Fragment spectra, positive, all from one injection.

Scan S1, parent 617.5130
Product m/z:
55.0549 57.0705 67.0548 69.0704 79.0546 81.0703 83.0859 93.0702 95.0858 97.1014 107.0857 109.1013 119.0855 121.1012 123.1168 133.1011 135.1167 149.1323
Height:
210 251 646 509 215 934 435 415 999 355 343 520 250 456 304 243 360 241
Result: Low-mass fragments fit 149.1323 C11H17+, 135.1167 C10H15+, 133.1011 C10H13+, 123.1168 C9H15+, 119.0855 C9H11+, 109.1013 C8H13+, 107.0857 C8H11+, 97.1014 C7H13+, 95.0858 C7H11+, 93.0702 C7H9+, 83.0859 C6H11+, 81.0703 C6H9+, 79.0546 C6H7+, 69.0704 C5H9+, 67.0548 C5H7+, 57.0705 C4H9+, 55.0549 C4H7+. Formula: undetermined. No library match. Retention time: 10.0 min.

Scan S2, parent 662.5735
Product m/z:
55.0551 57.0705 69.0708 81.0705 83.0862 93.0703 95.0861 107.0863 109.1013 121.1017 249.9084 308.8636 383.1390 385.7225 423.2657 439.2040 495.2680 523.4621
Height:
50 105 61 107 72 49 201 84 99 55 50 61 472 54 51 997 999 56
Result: Low-mass fragments fit 109.1013 C8H13+, 107.0863 C8H11+, 95.0861 C7H11+, 83.0862 C6H11+, 81.0705 C6H9+, 57.0705 C4H9+. Formula: undetermined. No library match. Retention time: 10.0 min.

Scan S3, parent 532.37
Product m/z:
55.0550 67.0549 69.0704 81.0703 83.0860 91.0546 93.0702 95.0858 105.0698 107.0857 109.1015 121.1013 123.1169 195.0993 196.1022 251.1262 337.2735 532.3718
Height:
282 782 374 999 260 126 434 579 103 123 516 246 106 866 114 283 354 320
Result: Tentative composition C30H52NaO6+. Retention time: 10.0 min.

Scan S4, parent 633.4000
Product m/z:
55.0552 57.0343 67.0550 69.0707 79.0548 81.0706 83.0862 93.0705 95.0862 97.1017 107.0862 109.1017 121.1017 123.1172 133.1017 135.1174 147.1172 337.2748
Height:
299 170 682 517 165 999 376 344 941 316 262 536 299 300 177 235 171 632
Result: Low-mass fragments fit 147.1172 C11H15+, 135.1174 C10H15+, 133.1017 C10H13+, 123.1172 C9H15+, 109.1017 C8H13+, 107.0862 C8H11+, 97.1017 C7H13+, 95.0862 C7H11+, 93.0705 C7H9+, 83.0862 C6H11+, 81.0706 C6H9+, 79.0548 C6H7+, 67.0550 C5H7+, 57.0343 C3H5O+. Formula: undetermined. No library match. Retention time: 10.0 min.

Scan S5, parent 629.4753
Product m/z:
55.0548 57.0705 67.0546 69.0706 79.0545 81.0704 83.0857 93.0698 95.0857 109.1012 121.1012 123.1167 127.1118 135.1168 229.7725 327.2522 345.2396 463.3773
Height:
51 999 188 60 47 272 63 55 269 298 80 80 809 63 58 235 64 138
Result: Low-mass fragments fit 135.1168 C10H15+, 127.1118 C8H15O+, 123.1167 C9H15+, 109.1012 C8H13+, 95.0857 C7H11+, 93.0698 C7H9+, 83.0857 C6H11+, 81.0704 C6H9+, 69.0706 C5H9+, 67.0546 C5H7+, 57.0705 C4H9+, 55.0548 C4H7+. Formula: undetermined. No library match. Retention time: 10.1 min.

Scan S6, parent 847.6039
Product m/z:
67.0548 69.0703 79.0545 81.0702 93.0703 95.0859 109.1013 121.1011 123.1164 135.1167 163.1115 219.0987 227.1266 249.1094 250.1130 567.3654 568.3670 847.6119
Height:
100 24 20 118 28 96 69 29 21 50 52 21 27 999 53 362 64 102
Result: Low-mass fragments fit 135.1167 C10H15+, 109.1013 C8H13+, 95.0859 C7H11+, 81.0702 C6H9+, 67.0548 C5H7+. Formula: undetermined. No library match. Retention time: 10.2 min.

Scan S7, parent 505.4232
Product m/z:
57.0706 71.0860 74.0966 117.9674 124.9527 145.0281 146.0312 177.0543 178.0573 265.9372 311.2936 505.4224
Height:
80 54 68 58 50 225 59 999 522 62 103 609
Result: Low-mass fragments fit 74.0966 C4H12N+, 71.0860 C5H11+, 57.0706 C4H9+. Formula: undetermined. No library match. Retention time: 10.3 min.

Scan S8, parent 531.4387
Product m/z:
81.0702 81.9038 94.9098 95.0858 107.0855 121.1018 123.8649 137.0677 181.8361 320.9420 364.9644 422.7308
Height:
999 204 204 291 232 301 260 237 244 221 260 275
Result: Low-mass fragments fit 107.0855 C8H11+, 95.0858 C7H11+, 81.0702 C6H9+. Formula: undetermined. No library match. Retention time: 10.3 min.

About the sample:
Organism: Euphorbiaceae
Acquired on: Q-Exactive Plus
Preparation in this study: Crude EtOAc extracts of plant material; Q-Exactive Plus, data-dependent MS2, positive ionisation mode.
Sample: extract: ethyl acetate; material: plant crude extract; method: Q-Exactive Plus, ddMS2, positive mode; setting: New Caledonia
Title: New Caledonian Euphorbiaceae part1
Repository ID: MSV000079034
